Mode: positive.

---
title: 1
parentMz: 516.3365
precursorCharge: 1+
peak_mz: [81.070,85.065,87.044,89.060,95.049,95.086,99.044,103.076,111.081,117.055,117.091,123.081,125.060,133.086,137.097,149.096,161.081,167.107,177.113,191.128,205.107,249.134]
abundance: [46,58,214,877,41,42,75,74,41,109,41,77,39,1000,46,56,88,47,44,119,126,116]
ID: Ion C23H50NO11+, likely [M+NH4]+ of C23H46O11; structure open. A better scan would help confirm this. Retention time: 3.8 min.
Peak formulas, by exact mass: 249.134: C11H21O6+; 205.107: C9H17O5+; 191.128: C9H19O4+; 177.113: C8H17O4+; 167.107: C10H15O2+; 161.081: C7H13O4+; 149.096: C10H13O+; 137.097: C9H13O+; 133.086: C6H13O3+; 123.081: C8H11O+; 117.091: C6H13O2+; 117.055: C5H9O3+; 111.081: C7H11O+; 103.076: C5H11O2+; 99.044: C5H7O2+; 95.086: C7H11+; 95.049: C6H7O+; 89.060: C4H9O2+; 87.044: C4H7O2+; 85.065: C5H9O+; 81.070: C6H9+
Ranked candidates for C23H46O11 [M+NH4]+: CC(C)(C)OC(=O)CCOCCOCCOCCOCCOCCOCCOCCOCCO, p=0.19; C=CCOCCOCCOCCOCCOCCOCCOCCOCCOCCOCCO, p=0.03; other, p=0.78

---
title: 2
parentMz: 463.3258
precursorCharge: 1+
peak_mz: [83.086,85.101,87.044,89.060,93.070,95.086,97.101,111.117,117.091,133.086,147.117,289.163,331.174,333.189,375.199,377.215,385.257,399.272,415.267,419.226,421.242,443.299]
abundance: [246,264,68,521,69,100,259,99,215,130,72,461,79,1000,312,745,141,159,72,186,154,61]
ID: Low-mass fragments fit 147.117 C11H15+, 133.086 C6H13O3+, 117.091 C6H13O2+, 111.117 C8H15+, 97.101 C7H13+, 95.086 C7H11+, 93.070 C7H9+, 89.060 C4H9O2+, 87.044 C4H7O2+, 85.101 C6H13+, 83.086 C6H11+. Often a marker: 89.060 (polyethylene glycol unit); isomers are possible. Retention time: 7.3 min.

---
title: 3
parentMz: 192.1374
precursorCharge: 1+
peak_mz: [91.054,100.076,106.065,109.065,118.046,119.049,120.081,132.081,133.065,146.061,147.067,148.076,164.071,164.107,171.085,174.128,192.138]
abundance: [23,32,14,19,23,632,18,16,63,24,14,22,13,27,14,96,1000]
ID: Tentatively DEET, CCN(CC)C(=O)c1cccc(C)c1 (C12H17NO, [M+H]+). Class: Benzene and substituted derivatives. Retention time: 0.9 min.
Peak formulas, by exact mass: 192.138: C12H18NO+ (precursor); 174.128: C12H16N+ (H2O lost); 164.107: C10H14NO+ (C2H4 lost); 133.065: C9H9O+ (C3H9N lost); 119.049: C8H7O+ (C4H11N lost); 100.076: C5H10NO+ (C7H8 lost)
Ranked candidates for C12H17NO [M+H]+: DEET, CCN(CC)C(=O)c1cccc(C)c1, p=0.59; other, p=0.41

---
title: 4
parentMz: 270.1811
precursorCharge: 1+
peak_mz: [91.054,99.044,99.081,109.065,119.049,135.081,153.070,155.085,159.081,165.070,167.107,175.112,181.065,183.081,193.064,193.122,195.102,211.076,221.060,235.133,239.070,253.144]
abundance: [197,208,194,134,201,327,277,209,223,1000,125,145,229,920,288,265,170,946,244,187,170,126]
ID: Best ion formula, uncertain: C13H24N3O3+. A better scan would help confirm this. Much of the strong signal is not assigned to this ion. Retention time: 2.6 min.

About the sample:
Species named by the depositors: Homo sapiens
Mass spectrometer: Q Exactive
This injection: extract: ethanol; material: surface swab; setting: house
Dataset: Homechem LCMS data
